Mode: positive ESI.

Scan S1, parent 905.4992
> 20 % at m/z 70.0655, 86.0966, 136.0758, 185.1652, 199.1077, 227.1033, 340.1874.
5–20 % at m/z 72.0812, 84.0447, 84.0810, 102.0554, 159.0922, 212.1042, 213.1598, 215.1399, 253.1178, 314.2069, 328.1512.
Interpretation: By mass alone: 159.0922 C10H11N2+, 136.0758 C8H10NO+, 102.0554 C4H8NO2+, 86.0966 C5H12N+, 84.0810 C5H10N+, 84.0447 C4H6NO+, 72.0812 C4H10N+, 70.0655 C4H8N+. No formula scored well. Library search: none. Eluted at 197 s.

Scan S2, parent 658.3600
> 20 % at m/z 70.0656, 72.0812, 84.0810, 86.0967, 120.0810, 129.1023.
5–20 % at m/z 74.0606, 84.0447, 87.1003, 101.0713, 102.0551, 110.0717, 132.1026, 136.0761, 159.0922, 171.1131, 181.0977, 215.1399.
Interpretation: By mass alone: 171.1131 C8H15N2O2+, 159.0922 C10H11N2+, 136.0761 C8H10NO+, 132.1026 C6H14NO2+, 120.0810 C8H10N+, 102.0551 C4H8NO2+, 101.0713 C4H9N2O+, 86.0967 C5H12N+, 84.0810 C5H10N+, 84.0447 C4H6NO+, 74.0606 C3H8NO+, 72.0812 C4H10N+, 70.0656 C4H8N+. No formula scored well. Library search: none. Eluted at 220 s.

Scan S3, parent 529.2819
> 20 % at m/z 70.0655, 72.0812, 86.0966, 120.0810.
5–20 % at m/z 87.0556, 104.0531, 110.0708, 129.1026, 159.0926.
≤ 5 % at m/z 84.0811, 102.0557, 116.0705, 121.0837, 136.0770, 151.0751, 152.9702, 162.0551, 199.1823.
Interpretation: By mass alone: 159.0926 C10H11N2+, 120.0810 C8H10N+, 110.0708 C5H8N3+, 87.0556 C3H7N2O+, 86.0966 C5H12N+, 72.0812 C4H10N+, 70.0655 C4H8N+. No formula scored well. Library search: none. Eluted at 240 s.

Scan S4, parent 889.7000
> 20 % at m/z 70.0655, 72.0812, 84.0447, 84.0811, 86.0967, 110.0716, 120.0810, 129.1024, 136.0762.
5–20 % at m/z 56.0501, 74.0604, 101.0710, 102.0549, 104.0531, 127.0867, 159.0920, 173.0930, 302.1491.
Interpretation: By mass alone: 159.0920 C10H11N2+, 136.0762 C8H10NO+, 127.0867 C6H11N2O+, 120.0810 C8H10N+, 110.0716 C5H8N3+, 102.0549 C4H8NO2+, 101.0710 C4H9N2O+, 86.0967 C5H12N+, 84.0811 C5H10N+, 84.0447 C4H6NO+, 74.0604 C3H8NO+, 72.0812 C4H10N+, 70.0655 C4H8N+, 56.0501 C3H6N+. No formula scored well. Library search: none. Eluted at 245 s.

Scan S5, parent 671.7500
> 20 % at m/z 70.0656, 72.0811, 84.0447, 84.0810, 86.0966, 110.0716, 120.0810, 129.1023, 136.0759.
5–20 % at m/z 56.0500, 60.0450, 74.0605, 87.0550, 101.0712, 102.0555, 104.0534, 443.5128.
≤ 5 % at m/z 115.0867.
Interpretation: By mass alone: 136.0759 C8H10NO+, 120.0810 C8H10N+, 110.0716 C5H8N3+, 102.0555 C4H8NO2+, 101.0712 C4H9N2O+, 87.0550 C3H7N2O+, 86.0966 C5H12N+, 84.0810 C5H10N+, 84.0447 C4H6NO+, 74.0605 C3H8NO+, 72.0811 C4H10N+, 70.0656 C4H8N+, 60.0450 C2H6NO+, 56.0500 C3H6N+. No formula scored well. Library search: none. Eluted at 269 s.

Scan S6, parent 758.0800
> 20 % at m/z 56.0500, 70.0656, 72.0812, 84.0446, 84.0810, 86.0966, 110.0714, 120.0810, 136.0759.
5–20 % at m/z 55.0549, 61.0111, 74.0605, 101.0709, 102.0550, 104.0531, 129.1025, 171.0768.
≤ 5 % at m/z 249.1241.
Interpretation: By mass alone: 171.0768 C7H11N2O3+, 136.0759 C8H10NO+, 120.0810 C8H10N+, 110.0714 C5H8N3+, 102.0550 C4H8NO2+, 101.0709 C4H9N2O+, 86.0966 C5H12N+, 84.0810 C5H10N+, 84.0446 C4H6NO+, 74.0605 C3H8NO+, 72.0812 C4H10N+, 70.0656 C4H8N+, 56.0500 C3H6N+, 55.0549 C4H7+. No formula scored well. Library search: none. Eluted at 306 s.

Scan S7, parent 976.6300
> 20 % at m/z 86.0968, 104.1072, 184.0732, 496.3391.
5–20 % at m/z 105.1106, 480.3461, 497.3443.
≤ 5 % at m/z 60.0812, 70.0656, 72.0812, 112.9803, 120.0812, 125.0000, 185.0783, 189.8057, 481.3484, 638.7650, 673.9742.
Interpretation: By mass alone: 104.1072 C5H14NO+, 86.0968 C5H12N+. No formula scored well. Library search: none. Eluted at 384 s.

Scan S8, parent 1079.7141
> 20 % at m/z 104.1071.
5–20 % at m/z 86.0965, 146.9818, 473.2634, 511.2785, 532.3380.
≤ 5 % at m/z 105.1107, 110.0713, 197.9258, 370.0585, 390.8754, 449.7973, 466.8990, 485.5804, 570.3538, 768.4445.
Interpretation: By mass alone: 104.1071 C5H14NO+, 86.0965 C5H12N+. No formula scored well. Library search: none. Eluted at 394 s.

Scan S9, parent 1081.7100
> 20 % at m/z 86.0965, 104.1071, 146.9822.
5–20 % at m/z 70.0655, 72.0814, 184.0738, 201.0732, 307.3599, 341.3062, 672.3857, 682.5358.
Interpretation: By mass alone: 104.1071 C5H14NO+, 86.0965 C5H12N+, 72.0814 C4H10N+, 70.0655 C4H8N+. No formula scored well. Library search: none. Eluted at 405 s.

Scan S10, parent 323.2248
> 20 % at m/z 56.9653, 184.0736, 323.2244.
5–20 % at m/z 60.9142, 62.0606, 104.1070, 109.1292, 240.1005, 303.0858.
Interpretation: By mass alone: 104.1070 C5H14NO+, 62.0606 C2H8NO+. No formula scored well. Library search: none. Eluted at 406 s.

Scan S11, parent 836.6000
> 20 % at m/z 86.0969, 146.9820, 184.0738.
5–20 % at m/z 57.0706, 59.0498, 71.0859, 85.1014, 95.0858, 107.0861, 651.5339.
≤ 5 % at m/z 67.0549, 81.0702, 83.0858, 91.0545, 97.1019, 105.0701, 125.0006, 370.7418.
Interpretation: By mass alone: 107.0861 C8H11+, 95.0858 C7H11+, 86.0969 C5H12N+, 85.1014 C6H13+, 71.0859 C5H11+, 59.0498 C3H7O+, 57.0706 C4H9+. No formula scored well. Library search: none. Eluted at 503 s.

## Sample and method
Species: Mus musculus
MS platform: Q Exactive
Material: ileum
Method: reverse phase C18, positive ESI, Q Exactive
Extract: methanol-water (1:1)
Project: ABX 3D Mouse Plates 1-16
Repository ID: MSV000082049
